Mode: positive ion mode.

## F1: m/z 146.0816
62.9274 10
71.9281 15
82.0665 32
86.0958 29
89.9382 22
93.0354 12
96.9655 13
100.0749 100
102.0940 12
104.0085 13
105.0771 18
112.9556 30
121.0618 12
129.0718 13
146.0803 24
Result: Likely formula C6H11NO3 ([M+H]+, ion C6H12NO3+).

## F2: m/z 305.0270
130.9671 4
133.0291 8 C8H5O2+
135.0449 8 C8H7O2+
139.0397 12 C7H7O3+
147.0448 23 C9H7O2+
151.0396 8 C8H7O3+
161.0238 5 C9H5O3+
163.0399 18 C9H7O3+
179.0346 100 C9H7O4+
179.0990 5
180.0408 25
181.0489 13
190.0503 14
195.0291 4 C9H7O5+
197.0451 5 C9H9O5+
222.0767 5
224.1285 4
265.0349 7
279.0935 5
300.0731 5
305.0270 12 C12H10NaO8+ precursor
Result: Ion formula probably C12H10NaO8+. This ion alone may not settle the call. Confidence 0.68.

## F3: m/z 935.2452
127.0396 5 C6H7O3+
163.0400 100 C9H7O3+
163.1008 4
164.0427 10
287.0557 82 C15H11O6+
288.0590 14
307.0817 7 C15H15O7+
325.0922 24 C15H17O8+
326.0949 4
449.1079 12
Result: [M+H]+ of C42H46O24; a weak lead is O=C(C=Cc1ccc(O)c(O)c1)OC1C(OC2C(Oc3c(-c4ccc(O)cc4)oc4cc(OC5OC(CO)C(O)C(O)C5O)cc(O)c4c3=O)OC(CO)C(O)C2O)OC(CO)C(O)C1O or something close to it. Confidence 0.53.
Candidates for C42H46O24 [M+H]+, with the chance of each: O=C(C=Cc1ccc(O)c(O)c1)OC1C(OC2C(Oc3c(-c4ccc(O)cc4)oc4cc(OC5OC(CO)C(O)C(O)C5O)cc(O)c4c3=O)OC(CO)C(O)C2O)OC(CO)C(O)C1O 36% | O=C(C=Cc1ccc(O)c(O)c1)OC1C(O)C(CO)OC(OC2C(Oc3c(-c4ccc(O)cc4)oc4cc(OC5OC(CO)C(O)C(O)C5O)cc(O)c4c3=O)OC(CO)C(O)C2O)C1O 6% | O=C(C=Cc1ccc(O)c(O)c1)OCC1OC(OC2C(Oc3c(-c4ccc(O)cc4)oc4cc(OC5OC(CO)C(O)C(O)C5O)cc(O)c4c3=O)OC(CO)C(O)C2O)C(O)C(O)C1O 6% | O=C(C=Cc1ccc(O)c(O)c1)OCC1OC(Oc2c(-c3ccc(O)cc3)oc3cc(OC4OC(CO)C(O)C(O)C4O)cc(O)c3c2=O)C(OC2OC(CO)C(O)C(O)C2O)C(O)C1O 6% | something else 46%

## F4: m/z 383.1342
135.0447 7 C8H7O2+
145.0293 11 C9H5O2+
163.0400 100 C9H7O3+
163.1006 5
164.0433 10
179.0350 6 C9H7O4+
180.0422 5
181.0504 13 C9H9O4+
206.0452 7
224.1286 5
279.0943 7
293.1506 5
311.0402 12 C13H11O9+ loss of C5H12
325.0921 5 C15H17O8+ loss of C3H6O
365.0864 4
Result: Likely formula C18H22O9 ([M+H]+, ion C18H23O9+). Confidence 0.82.
Candidates for C18H22O9 [M+H]+, with the chance of each: Ethyl chlorogenate, CCOC(=O)C1(O)CC(O)C(O)C(OC(=O)C=Cc2ccc(O)c(O)c2)C1 19% | Ethyl 4-O-caffeoylquinate, CCOC(=O)C1(O)CC(O)C(OC(=O)C=Cc2ccc(O)c(O)c2)C(O)C1 4% | CCOC(=O)OC1(OC(=O)C=Cc2ccc(O)c(O)c2)CCC(O)(O)CC1 4% | something else 73%

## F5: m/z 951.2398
163.0397 70 C9H7O3+
164.0432 7
303.0506 100 C15H11O7+
304.0538 18
307.0815 5 C15H15O7+
325.0919 15 C15H17O8+
465.1027 21
466.1062 5
Result: [M+H]+ of C42H46O25; a weak lead is O=C(C=Cc1ccc(O)c(O)c1)OCC1OC(OC2C(Oc3c(-c4ccc(O)c(O)c4)oc4cc(OC5OC(CO)C(O)C(O)C5O)cc(O)c4c3=O)OC(CO)C(O)C2O)C(O)C(O)C1O or something close to it. Confidence 0.53.
Candidates for C42H46O25 [M+H]+, with the chance of each: O=C(C=Cc1ccc(O)c(O)c1)OCC1OC(OC2C(Oc3c(-c4ccc(O)c(O)c4)oc4cc(OC5OC(CO)C(O)C(O)C5O)cc(O)c4c3=O)OC(CO)C(O)C2O)C(O)C(O)C1O 17% | Quercetin 3-(2-caffeoylsophoroside) 7-glucoside, O=C(C=Cc1ccc(O)c(O)c1)OC1C(OC2C(Oc3c(-c4ccc(O)c(O)c4)oc4cc(OC5OC(CO)C(O)C(O)C5O)cc(O)c4c3=O)OC(CO)C(O)C2O)OC(CO)C(O)C1O 8% | O=C(C=Cc1ccc(O)c(O)c1)OCC1OC(Oc2c(-c3ccc(O)c(O)c3)oc3cc(OC4OC(CO)C(O)C(O)C4O)cc(O)c3c2=O)C(OC2OC(CO)C(O)C(O)C2O)C(O)C1O (in silico) 4% | something else 71%

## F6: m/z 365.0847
135.0448 9 C8H7O2+
163.0404 100 C9H7O3+
164.0432 14
365.0847 5 C15H18NaO9+ precursor
Result: Likely formula C15H18O9 ([M+Na]+, ion C15H18NaO9+). This scan alone may not settle the call. Confidence 0.78.

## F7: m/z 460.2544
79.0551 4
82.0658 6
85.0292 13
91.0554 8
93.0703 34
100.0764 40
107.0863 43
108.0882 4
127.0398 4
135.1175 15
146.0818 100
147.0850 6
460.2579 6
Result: Candidate ion formulas, none certain: C22H38NO9+ (85% of fragment height). By mass alone: 146.0818 C6H12NO3+, 135.1175 C10H15+, 107.0863 C8H11+, 93.0703 C7H9+, 91.0554 C7H7+, 85.0292 C4H5O2+, 82.0658 C5H8N+.

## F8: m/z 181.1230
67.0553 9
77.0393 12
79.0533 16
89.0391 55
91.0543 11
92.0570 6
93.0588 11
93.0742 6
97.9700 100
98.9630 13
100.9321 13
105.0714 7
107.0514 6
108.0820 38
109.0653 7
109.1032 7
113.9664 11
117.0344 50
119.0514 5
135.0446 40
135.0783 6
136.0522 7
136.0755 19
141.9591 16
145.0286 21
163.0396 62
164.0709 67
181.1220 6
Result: Ion formula probably C11H17O2+. Much of the strong signal is not assigned to this ion.

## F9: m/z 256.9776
113.9650 5
118.0871 7
127.0401 74
128.0429 5
133.0290 6 C8H5O2+
135.0444 7 C8H7O2+
145.0293 11 C9H5O2+
147.0454 5 C9H7O2+
163.0398 100 C9H7O3+ loss of C2Cl2
164.0434 10
179.0350 8
181.0501 7
224.1283 8
234.1494 8
237.0402 8
Result: Ion formula probably C11H7Cl2O3+. Confidence 0.57.

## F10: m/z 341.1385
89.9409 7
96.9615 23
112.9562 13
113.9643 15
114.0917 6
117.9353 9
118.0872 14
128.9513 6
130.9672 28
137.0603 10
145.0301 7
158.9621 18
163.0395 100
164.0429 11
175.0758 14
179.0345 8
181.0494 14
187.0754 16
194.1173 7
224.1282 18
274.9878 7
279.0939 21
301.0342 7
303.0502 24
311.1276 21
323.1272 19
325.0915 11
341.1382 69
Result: Likely formula C20H20O5 ([M+H]+, ion C20H21O5+).

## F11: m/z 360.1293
85.0300 9 C4H5O2+
89.0384 10 C7H5+
117.0341 17 C8H5O+
135.0449 18 C8H7O2+
137.0600 5 C8H9O2+
145.0282 18 C9H5O2+
163.0394 100 C9H7O3+
164.0435 12
181.0502 18 C9H9O4+
Result: [M+NH4]+ of C15H18O9; probably Glucocaffeic acid, O=C(O)C=Cc1ccc(OC2OC(CO)C(O)C(O)C2O)c(O)c1 or a near isomer. Confidence 0.89.
Candidates for C15H18O9 [M+NH4]+, with the chance of each: Glucocaffeic acid, O=C(O)C=Cc1ccc(OC2OC(CO)C(O)C(O)C2O)c(O)c1 22% | Caffeic acid 3-glucoside, O=C(O)C=Cc1ccc(O)c(OC2OC(CO)C(O)C(O)C2O)c1 21% | Caffeic acid hexoside, O=C(C=Cc1ccc(O)c(O)c1)OC1OC(CO)C(O)C(O)C1O 11% | something else 46%

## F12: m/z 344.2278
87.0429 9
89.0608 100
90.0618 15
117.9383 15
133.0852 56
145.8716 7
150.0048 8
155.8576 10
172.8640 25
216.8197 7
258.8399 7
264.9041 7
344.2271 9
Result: Likely heptaethylene glycol, OCCOCCOCCOCCOCCOCCOCCO (C14H30O8, [M+NH4]+).

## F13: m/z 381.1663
89.9402 8
96.9615 25
112.9567 13
113.9645 15
114.0922 15 C6H12NO+
117.9353 11
118.0870 18 C5H12NO2+
127.0398 30 C6H7O3+
130.9671 32
145.0292 8 C9H5O2+
158.9618 19
163.0394 100 C9H7O3+
164.0432 11
175.1489 16 C13H19+
179.0339 11 C9H7O4+
181.0500 12 C9H9O4+
194.1182 11 C11H16NO2+
212.0920 9 C10H14NO4+
224.1286 21 C12H18NO3+
274.9881 8
276.0499 12
279.0935 28
294.0610 25 C13H12NO7+ loss of C5H13N
296.0764 13 C13H14NO7+ loss of C5H11N
301.0346 26
303.0500 25
328.2120 14
381.1663 19 C18H25N2O7+ precursor
Result: Ion formula probably C18H25N2O7+. This ion alone may not settle the call. Confidence 0.82.

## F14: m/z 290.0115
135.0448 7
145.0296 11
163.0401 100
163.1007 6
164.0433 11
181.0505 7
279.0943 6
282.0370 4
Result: Candidate ion formulas, none certain: C13H8NO5S+ (53% of fragment height).

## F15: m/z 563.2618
135.0450 8 C8H7O2+
145.0296 11 C9H5O2+
163.0409 100 C9H7O3+
163.1013 8
164.0433 13
353.0873 6
355.1031 21
Result: Ion formula probably C29H35N6O6+. This scan alone may not settle the call. Confidence 0.81.

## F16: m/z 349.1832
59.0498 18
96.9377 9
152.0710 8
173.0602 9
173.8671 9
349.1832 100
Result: Composition C14H30NaO8+; not identified further. This ion alone may not settle the call.

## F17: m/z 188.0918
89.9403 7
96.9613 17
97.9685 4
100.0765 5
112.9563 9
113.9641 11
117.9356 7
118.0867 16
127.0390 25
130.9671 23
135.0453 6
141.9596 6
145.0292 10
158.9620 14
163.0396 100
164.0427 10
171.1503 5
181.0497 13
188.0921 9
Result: Ion formula probably C8H14NO4+. This scan alone may not settle the call. Much of the strong signal is not assigned to this ion.

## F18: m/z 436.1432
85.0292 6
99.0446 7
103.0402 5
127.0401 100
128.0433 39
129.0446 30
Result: By mass alone: 103.0402 C4H7O3+, 85.0292 C4H5O2+.

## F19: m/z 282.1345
135.0449 6 C8H7O2+
145.0291 9 C9H5O2+
163.0400 100 C9H7O3+
163.1008 6
164.0432 11
279.0938 5
282.1346 5 C14H20NO5+ precursor
Result: Ion formula probably C14H20NO5+. Confidence 0.79.
